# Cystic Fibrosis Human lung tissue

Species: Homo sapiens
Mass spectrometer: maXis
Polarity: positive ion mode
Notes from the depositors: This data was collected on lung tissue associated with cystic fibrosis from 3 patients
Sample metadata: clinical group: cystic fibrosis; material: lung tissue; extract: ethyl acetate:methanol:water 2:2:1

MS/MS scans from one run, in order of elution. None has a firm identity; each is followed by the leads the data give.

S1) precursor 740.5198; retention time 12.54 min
mz:121.0984 int:60
mz:125.0011 int:66
mz:184.0721 int:1000
mz:185.0744 int:193
mz:186.0772 int:131
mz:219.2127 int:54 (C16H27+)
mz:549.4847 int:565
mz:550.4896 int:419
mz:551.4948 int:142
mz:597.4919 int:75 (C39H65O4+)
mz:736.5712 int:202
mz:737.5690 int:145
mz:738.5312 int:85
mz:738.5760 int:83
Result: Ion formula C41H75NO8P+; adduct and structure open. Likely class: Glycerophospholipids. A better scan would help confirm this.

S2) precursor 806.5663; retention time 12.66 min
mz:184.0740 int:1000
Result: Ion C46H81NO8P+, likely [M+H]+ of C46H80NO8P; structure open. Likely class: Glycerophospholipids.

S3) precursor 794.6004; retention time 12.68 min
mz:135.1174 int:55 (C10H15+)
mz:184.0728 int:1000
mz:195.0050 int:116 (C5H8O6P+)
mz:265.2476 int:53
mz:338.2654 int:58
mz:339.2911 int:105 (C21H39O3+)
mz:601.5098 int:181
mz:602.5310 int:220
mz:603.5207 int:121
mz:605.5423 int:77
mz:606.5455 int:66 (C38H72NO4+)
mz:734.5574 int:61
mz:792.5943 int:52
mz:794.6027 int:230 (C46H85NO7P+ (precursor))
Result: Probably PC O-38:5, C46H84NO7P, as [M+H]+. A better scan would help confirm this.

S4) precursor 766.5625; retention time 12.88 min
mz:184.0737 int:1000
mz:185.0742 int:174
mz:186.0795 int:218
mz:195.0029 int:120
mz:313.2752 int:251 (C19H37O3+)
mz:314.2808 int:80
mz:339.2888 int:236 (C21H39O3+)
mz:340.2949 int:89
mz:575.5022 int:644 (C37H67O4+)
mz:576.5078 int:460 (C33H71NO4P+)
mz:577.5229 int:104 (C37H69O4+)
mz:623.4948 int:99
mz:762.5970 int:216
mz:763.6160 int:132
Result: Ion formula C40H81NO10P+; adduct and structure open. Likely class: Glycerophospholipids. A better scan would help confirm this.

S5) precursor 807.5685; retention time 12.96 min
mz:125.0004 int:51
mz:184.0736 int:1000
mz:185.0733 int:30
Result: Probably PC 38:6, C46H80NO8P, as [M+H]+. What was isolated is the M+1 isotope of that ion.

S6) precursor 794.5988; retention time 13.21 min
mz:109.1031 int:109
mz:184.0729 int:951
mz:185.0788 int:192
mz:195.0052 int:208 (C5H8O6P+)
mz:337.2740 int:313 (C21H37O3+)
mz:339.2878 int:1000 (C21H39O3+)
mz:340.2902 int:413
mz:341.2987 int:308
mz:459.2476 int:128 (C23H40O7P+)
mz:602.5242 int:101 (C35H73NO4P+)
mz:605.5464 int:198
mz:734.5518 int:101 (C43H77NO6P+ loss of C3H8O)
mz:739.5233 int:176
mz:794.6030 int:144 (C46H85NO7P+ (precursor))
Result: A weak lead: LPC 38:5, C46H84NO7P, [M+H]+. A better scan would help confirm this.

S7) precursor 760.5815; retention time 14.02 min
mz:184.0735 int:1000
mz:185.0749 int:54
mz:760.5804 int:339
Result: Ion C42H83NO8P+, likely [M+H]+ of C42H82NO8P; structure open. A better scan would help confirm this.

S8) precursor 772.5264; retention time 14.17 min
mz:124.9982 int:73
mz:146.9785 int:101
mz:184.0731 int:1000
mz:185.0745 int:101
mz:195.0027 int:286
mz:577.5229 int:73 (C37H69O4+)
mz:579.5289 int:91
mz:604.5374 int:62
mz:627.5223 int:65
mz:756.5428 int:73
mz:760.5939 int:79
mz:761.5965 int:62
mz:768.5461 int:60
mz:770.6039 int:188
Result: Tentative composition C45H75NO7P+. A better scan would help confirm this.

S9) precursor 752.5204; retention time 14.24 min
mz:125.0043 int:93
mz:146.9826 int:237 (C4H4O4P+)
mz:184.0740 int:1000
mz:185.0774 int:42
mz:239.2417 int:46
mz:361.2682 int:87
mz:385.2634 int:42
mz:392.2870 int:49
mz:551.4971 int:135
mz:569.4558 int:48
mz:573.4951 int:78
mz:697.4794 int:54 (C39H70O8P+ loss of C3H5N)
mz:730.5258 int:49
mz:752.5242 int:324 (C42H75NO8P+ (precursor))
Result: Tentative composition C42H75NO8P+. A better scan would help confirm this.

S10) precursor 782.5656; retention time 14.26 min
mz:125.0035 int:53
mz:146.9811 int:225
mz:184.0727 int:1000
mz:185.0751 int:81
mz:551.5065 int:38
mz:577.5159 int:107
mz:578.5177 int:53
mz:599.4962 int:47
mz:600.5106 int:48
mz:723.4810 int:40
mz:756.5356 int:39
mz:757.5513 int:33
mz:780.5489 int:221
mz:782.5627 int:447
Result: Tentative composition C44H81NO8P+. Likely class: Glycerophospholipids.

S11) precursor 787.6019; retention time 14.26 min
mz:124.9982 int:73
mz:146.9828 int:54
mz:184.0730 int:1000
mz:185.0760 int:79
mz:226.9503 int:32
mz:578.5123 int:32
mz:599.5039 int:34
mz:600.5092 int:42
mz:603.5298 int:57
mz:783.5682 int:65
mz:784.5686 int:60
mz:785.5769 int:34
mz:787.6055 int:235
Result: Tentative composition C44H85NO8P+. What was isolated is the M+1 isotope of that ion.

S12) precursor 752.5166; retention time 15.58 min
mz:124.9985 int:71
mz:146.9798 int:187
mz:166.0684 int:62
mz:184.0727 int:1000
mz:239.2291 int:65
mz:441.2185 int:38
mz:542.4782 int:36
mz:543.4789 int:37
mz:573.4855 int:56 (C37H65O4+)
mz:613.5482 int:40
mz:697.4633 int:51
mz:725.5473 int:43
mz:752.5160 int:100 (C42H75NO8P+ (precursor))
Result: Tentative composition C42H75NO8P+. A better scan would help confirm this.

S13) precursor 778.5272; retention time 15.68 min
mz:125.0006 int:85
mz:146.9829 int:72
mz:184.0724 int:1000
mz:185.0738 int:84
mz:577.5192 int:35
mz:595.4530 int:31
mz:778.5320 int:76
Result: Tentative composition C42H78NNaO8P+. Another ion of the same compound would help confirm this.

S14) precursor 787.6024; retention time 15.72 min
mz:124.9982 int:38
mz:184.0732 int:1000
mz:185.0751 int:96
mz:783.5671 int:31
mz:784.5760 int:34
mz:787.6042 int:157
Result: Tentative composition C44H85NO8P+. What was isolated is the M+1 isotope of that ion.

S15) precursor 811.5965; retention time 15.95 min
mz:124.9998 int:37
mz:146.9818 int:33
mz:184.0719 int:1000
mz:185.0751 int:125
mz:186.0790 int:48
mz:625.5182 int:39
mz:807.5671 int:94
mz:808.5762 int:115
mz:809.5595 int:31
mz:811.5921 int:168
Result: Tentative composition C45H84N2O8P+. Another ion of the same compound would help confirm this.

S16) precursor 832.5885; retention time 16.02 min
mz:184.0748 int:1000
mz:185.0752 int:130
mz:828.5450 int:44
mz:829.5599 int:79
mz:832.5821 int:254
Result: Ion C48H83NO8P+, likely [M+H]+ of C48H82NO8P; structure open.

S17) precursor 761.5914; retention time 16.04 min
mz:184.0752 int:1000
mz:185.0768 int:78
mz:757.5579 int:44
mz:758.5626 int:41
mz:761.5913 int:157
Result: A weak lead: PC 34:1, C42H82NO8P, [M+H]+. What was isolated is the M+1 isotope of that ion.

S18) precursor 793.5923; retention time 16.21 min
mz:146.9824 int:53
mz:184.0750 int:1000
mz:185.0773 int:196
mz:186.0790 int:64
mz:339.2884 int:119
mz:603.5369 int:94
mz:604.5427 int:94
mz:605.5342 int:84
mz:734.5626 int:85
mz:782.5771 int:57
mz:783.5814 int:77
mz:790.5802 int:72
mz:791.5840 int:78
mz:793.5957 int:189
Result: Probably PC O-38:6, C46H82NO7P, as [M+H]+. What was isolated is the M+1 isotope of that ion.

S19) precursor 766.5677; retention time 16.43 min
mz:124.9990 int:53
mz:184.0726 int:1000
mz:185.0782 int:108
mz:186.0753 int:68
mz:313.2646 int:53
mz:577.5135 int:148
mz:578.5125 int:57 (C36H68NO4+)
mz:627.5195 int:53
mz:706.5363 int:120
mz:707.5328 int:50 (C42H76O6P+ loss of C2H5NO)
mz:762.5807 int:100
mz:763.6050 int:74
mz:764.5693 int:55
mz:766.5639 int:353
Result: Tentative composition C44H81NO7P+. A better scan would help confirm this.

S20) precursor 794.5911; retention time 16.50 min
mz:125.0001 int:73
mz:146.9824 int:49
mz:184.0716 int:1000
mz:185.0752 int:68
mz:195.0013 int:43
mz:341.2983 int:80
mz:545.4410 int:50 (C31H61O7+)
mz:603.5195 int:146 (C35H71O7+)
mz:604.5253 int:78
mz:606.5385 int:41
mz:732.5513 int:47 (C40H79NO8P+ loss of C2H6O2)
mz:782.5648 int:54
mz:792.5911 int:113
mz:794.5829 int:117 (C42H85NO10P+ (precursor))
Result: Tentative composition C42H85NO10P+.

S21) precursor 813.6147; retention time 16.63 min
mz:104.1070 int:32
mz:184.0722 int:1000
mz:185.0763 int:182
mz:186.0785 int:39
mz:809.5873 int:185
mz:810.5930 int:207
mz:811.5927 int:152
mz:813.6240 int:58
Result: Ion C45H86N2O8P+, likely [M+NH4]+ of C45H82NO8P; structure open.

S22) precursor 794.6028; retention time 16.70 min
mz:146.9811 int:62
mz:184.0744 int:1000
mz:185.0808 int:58
mz:339.2868 int:106 (C21H39O3+)
mz:341.3089 int:62
mz:603.5416 int:65
mz:604.5361 int:66
mz:605.5408 int:56
mz:732.5504 int:77
mz:733.5610 int:93
mz:735.5656 int:58 (C44H80O6P+ loss of C2H5NO)
mz:782.5604 int:54
mz:792.5925 int:97
mz:794.6031 int:185 (C46H85NO7P+ (precursor))
Result: Probably PC O-38:5, C46H84NO7P, as [M+H]+.

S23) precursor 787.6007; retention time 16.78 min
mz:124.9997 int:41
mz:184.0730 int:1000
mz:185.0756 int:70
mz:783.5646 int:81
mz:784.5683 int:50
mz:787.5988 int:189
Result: Tentative composition C44H85NO8P+. What was isolated is the M+1 isotope of that ion.

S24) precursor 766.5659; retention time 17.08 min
mz:124.9970 int:70
mz:146.9810 int:137
mz:184.0729 int:1000
mz:185.0754 int:74
mz:575.5148 int:66
mz:577.5112 int:79
mz:628.5392 int:85 (C37H75NO4P+)
mz:707.5473 int:57
mz:732.5468 int:49
mz:754.5311 int:105
mz:755.5375 int:59
mz:762.5856 int:114
mz:763.5899 int:83
mz:766.5699 int:128 (C44H81NO7P+ (precursor))
Result: Tentative composition C44H81NO7P+. Likely class: Glycerophospholipids.

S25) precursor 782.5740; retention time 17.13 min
mz:125.0016 int:36
mz:146.9833 int:107 (C4H4O4P+)
mz:184.0754 int:1000
mz:185.0784 int:45
mz:597.4912 int:32
mz:780.5536 int:133
mz:782.5756 int:327 (C44H81NO8P+ (precursor))
Result: Tentative composition C44H81NO8P+.

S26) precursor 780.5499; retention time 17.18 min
mz:124.9991 int:36
mz:146.9817 int:283 (C2H5NaO4P+)
mz:184.0737 int:1000
mz:185.0777 int:63
mz:263.2400 int:31
mz:575.5005 int:88
mz:576.5084 int:69
mz:597.4823 int:161
mz:598.4810 int:65
mz:599.4955 int:31
mz:721.4752 int:50 (C39H71NaO8P+ loss of C3H9N)
mz:754.5308 int:67
mz:780.5507 int:636 (C42H80NNaO8P+ (precursor))
Result: Tentative composition C42H80NNaO8P+. Likely class: Glycerophospholipids.
